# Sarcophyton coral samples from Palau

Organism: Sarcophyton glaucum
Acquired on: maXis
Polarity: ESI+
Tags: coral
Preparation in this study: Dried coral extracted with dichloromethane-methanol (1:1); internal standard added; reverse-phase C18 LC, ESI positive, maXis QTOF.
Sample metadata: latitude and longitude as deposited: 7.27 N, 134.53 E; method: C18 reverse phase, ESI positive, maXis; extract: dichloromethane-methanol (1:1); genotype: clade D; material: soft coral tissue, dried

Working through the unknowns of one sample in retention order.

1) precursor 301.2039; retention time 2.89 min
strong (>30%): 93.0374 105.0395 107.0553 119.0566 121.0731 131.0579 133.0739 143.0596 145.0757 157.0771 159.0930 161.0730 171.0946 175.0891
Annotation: Unknown.

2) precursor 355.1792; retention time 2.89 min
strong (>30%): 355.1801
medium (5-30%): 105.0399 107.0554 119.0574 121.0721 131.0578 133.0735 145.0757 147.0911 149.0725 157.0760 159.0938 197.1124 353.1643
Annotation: Unassigned.

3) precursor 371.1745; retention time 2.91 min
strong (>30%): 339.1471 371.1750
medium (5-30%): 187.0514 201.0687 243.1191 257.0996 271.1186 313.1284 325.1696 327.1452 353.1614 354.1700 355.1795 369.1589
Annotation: Precursor loses CH4O to 339.1471.

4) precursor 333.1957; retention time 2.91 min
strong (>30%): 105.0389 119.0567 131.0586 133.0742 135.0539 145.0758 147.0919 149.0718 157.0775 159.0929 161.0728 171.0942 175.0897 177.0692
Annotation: No annotation.

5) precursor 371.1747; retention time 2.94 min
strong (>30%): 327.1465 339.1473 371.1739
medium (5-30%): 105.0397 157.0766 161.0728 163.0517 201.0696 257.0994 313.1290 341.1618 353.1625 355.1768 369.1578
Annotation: Precursor loses H2O to 353.1625, CH4O to 339.1473.

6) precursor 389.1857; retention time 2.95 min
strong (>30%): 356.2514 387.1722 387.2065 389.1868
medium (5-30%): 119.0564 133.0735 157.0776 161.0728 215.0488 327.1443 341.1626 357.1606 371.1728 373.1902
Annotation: Not annotated.

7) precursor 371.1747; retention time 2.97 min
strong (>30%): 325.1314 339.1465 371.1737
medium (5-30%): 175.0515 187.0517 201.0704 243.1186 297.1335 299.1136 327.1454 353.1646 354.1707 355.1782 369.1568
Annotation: Precursor loses H2O to 353.1646, C2H6O to 325.1314.

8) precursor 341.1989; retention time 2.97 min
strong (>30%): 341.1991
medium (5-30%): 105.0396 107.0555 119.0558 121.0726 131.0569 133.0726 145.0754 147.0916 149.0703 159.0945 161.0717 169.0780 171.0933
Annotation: No confident match or formula.

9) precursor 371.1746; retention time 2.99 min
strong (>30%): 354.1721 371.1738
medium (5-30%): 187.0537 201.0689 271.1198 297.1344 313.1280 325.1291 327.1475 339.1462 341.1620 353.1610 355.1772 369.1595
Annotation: No confident match or formula.

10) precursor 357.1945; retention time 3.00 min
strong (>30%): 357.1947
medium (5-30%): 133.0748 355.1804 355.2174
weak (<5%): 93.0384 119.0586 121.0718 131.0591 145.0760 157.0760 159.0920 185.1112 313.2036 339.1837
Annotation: Precursor loses H2O to 339.1837, CO2 to 313.2036.

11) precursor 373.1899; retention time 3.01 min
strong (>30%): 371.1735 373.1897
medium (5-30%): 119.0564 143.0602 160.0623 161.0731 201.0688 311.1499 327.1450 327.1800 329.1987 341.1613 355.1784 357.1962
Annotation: Precursor loses H2O to 355.1784, CO2 to 329.1987.

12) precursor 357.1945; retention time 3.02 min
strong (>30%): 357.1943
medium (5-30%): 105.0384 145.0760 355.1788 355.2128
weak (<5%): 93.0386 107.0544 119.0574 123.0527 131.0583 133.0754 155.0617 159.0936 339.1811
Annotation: Ranked ion formulas (unconfirmed): C17H30N2O4P+ 0.51. The first would be C17H29N2O4P as [M+H]+.

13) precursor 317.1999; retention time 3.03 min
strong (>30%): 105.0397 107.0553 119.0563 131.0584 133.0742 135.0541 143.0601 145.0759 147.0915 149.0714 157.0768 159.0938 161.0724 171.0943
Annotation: Not annotated.

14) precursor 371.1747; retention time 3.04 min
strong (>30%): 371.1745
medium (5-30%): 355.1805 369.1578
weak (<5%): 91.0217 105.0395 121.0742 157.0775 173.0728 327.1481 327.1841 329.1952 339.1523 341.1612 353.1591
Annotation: Precursor loses CO2 to 327.1841.

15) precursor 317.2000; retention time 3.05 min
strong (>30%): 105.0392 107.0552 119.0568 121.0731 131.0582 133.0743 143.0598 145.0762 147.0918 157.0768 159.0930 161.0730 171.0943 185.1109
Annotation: No annotation.

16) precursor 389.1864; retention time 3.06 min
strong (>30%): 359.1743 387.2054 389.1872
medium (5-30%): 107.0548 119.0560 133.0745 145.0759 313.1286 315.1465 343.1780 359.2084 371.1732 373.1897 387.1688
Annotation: Precursor loses CH2O to 359.1743.

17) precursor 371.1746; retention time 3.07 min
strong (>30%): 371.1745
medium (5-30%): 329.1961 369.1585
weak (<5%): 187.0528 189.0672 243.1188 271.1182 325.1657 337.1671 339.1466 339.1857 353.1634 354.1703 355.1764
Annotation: Precursor loses H2O to 353.1634, CH4O to 339.1466.

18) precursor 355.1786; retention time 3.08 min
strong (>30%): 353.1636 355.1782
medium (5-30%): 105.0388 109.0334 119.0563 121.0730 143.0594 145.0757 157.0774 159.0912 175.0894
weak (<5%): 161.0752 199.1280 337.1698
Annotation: Ranked ion formulas (unconfirmed): C17H28N2O4P+ 0.64. The first would be C17H27N2O4P as [M+H]+.

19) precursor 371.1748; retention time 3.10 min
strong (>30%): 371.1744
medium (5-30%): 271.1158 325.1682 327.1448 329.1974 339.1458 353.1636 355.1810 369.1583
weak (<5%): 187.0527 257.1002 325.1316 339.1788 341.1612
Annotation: Precursor loses H2O to 353.1636, CH2O2 to 325.1682, C2H6O to 325.1316.

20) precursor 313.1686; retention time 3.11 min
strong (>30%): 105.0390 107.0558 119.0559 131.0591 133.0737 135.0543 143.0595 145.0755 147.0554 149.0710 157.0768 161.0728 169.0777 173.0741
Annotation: Unknown.

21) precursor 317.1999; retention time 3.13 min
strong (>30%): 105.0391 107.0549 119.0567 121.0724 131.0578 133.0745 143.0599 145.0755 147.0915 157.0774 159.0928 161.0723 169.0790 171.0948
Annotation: No confident match or formula.

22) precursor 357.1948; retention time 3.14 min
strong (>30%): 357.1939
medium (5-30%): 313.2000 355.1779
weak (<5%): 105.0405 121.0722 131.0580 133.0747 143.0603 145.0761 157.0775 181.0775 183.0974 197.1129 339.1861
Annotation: Unknown.

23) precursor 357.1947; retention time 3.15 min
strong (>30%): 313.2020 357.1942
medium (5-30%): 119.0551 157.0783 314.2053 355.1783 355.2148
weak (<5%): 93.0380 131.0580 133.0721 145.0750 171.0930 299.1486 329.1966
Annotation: No confident match or formula.

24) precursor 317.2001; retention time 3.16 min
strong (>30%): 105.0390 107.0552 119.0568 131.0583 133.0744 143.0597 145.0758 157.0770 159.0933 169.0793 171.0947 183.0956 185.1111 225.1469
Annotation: No confident match or formula.

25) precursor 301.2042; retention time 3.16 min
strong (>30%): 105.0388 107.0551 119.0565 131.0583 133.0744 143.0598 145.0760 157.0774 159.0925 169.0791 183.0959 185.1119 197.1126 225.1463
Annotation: Not annotated.

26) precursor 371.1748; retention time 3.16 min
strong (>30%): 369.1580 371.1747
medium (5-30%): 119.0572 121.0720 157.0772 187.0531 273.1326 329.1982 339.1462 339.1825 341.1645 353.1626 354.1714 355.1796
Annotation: Precursor loses H2O to 353.1626, CH2O to 341.1645.

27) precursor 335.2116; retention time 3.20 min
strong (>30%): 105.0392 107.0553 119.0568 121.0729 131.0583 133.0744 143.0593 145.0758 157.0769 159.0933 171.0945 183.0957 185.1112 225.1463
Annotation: No annotation.

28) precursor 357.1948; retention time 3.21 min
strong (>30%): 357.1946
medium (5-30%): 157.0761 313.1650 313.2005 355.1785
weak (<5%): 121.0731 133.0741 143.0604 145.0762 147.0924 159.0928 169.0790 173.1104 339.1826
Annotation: Precursor loses H2O to 339.1826.

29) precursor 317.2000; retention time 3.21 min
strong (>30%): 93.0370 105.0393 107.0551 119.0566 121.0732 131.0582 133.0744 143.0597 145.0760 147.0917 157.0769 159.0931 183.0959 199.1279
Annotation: No annotation.
